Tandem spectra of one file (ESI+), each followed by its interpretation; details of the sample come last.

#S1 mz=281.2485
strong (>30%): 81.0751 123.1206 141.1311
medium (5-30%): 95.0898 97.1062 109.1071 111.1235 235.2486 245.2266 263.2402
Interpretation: The ion is C18H33O2+. A better scan would help confirm this. Some main peaks are unassigned, so the spectrum may be mixed. Retention time: 6.5 min.

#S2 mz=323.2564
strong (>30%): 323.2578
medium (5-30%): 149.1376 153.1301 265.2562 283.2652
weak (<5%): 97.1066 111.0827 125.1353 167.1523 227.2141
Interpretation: Ion formula probably C20H35O3+. A better scan would help confirm this. Retention time: 6.3 min.

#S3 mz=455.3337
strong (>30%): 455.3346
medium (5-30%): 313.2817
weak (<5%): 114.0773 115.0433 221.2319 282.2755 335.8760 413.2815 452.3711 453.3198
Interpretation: Ion formula probably C24H48NaO6+. A better scan would help confirm this. Retention time: 6.4 min.

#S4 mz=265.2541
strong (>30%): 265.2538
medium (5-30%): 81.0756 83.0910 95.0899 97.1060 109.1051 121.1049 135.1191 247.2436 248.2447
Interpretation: The ion is C18H33O+. A better scan would help confirm this. Retention time: 6.3 min.

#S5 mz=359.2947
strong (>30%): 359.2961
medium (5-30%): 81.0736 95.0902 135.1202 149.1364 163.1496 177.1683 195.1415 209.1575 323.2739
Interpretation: Ion formula probably C24H39O2+. A better scan would help confirm this. Retention time: 6.2 min.

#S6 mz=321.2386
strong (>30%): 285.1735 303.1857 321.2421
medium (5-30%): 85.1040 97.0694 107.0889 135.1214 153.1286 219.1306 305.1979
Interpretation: Ion formula probably C18H34NaO3+. A better scan would help confirm this. Some main peaks are unassigned, so the spectrum may be mixed. Retention time: 6.4 min.

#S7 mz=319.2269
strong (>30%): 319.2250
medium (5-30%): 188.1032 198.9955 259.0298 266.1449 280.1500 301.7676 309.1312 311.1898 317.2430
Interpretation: Ion formula probably C20H31O3+. A better scan would help confirm this. Retention time: 6.2 min.

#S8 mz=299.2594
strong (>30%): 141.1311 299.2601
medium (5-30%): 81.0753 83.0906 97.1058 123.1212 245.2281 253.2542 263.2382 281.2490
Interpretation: The ion is C18H35O3+. A better scan would help confirm this. Retention time: 6.5 min.

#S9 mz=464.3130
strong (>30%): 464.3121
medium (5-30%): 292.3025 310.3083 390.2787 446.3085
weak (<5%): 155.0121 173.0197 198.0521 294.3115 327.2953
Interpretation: The ion is C23H47NO6P+. Retention time: 6.3 min.

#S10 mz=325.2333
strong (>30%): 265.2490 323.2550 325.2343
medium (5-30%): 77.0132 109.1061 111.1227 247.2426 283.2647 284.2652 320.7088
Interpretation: The ion is C17H34NaO4+. This ion alone may not settle the call. Some main peaks are unassigned, so the spectrum may be mixed. Retention time: 6.4 min.

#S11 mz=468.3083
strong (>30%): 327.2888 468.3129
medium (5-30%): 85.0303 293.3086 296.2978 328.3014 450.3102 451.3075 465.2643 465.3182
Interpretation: Ion formula probably C22H47NO7P+. Likely class: Glycerophospholipids. Confidence 0.80. Retention time: 6.2 min.
Fragment ions: 468.3129: C22H47NO7P+ (precursor) | 327.2888: C20H39O3+

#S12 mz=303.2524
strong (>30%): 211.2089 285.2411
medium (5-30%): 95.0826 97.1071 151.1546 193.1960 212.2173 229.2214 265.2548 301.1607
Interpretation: The ion is C17H35O4+. Some main peaks are unassigned, so the spectrum may be mixed. Retention time: 6.4 min.

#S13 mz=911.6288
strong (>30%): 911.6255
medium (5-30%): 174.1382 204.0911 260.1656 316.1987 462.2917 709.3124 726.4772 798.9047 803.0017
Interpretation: Ion formula probably C45H92NaO16+. This ion alone may not settle the call. Retention time: 6.2 min.

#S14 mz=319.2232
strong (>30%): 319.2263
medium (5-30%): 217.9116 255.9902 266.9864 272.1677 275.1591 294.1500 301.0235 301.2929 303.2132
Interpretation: The ion is C18H32NaO3+. This ion alone may not settle the call. Retention time: 6.2 min.

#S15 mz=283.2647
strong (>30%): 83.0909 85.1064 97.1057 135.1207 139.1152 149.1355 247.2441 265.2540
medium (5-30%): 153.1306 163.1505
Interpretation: The ion is C18H35O2+. A better scan would help confirm this. Some main peaks are unassigned, so the spectrum may be mixed. Retention time: 6.3 min.

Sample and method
Organism or sample type: Homo sapiens
Acquired on: impact
Study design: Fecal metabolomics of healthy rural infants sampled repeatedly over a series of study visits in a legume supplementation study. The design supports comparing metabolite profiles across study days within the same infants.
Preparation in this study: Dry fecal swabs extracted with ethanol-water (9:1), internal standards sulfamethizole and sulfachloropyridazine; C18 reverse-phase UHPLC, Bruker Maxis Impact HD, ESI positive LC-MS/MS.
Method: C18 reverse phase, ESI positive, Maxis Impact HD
Material: feces
Extract: ethanol-water (9:1)
Clinical group: healthy
Time: day 24
Study: Malawi Legume Study
Accession: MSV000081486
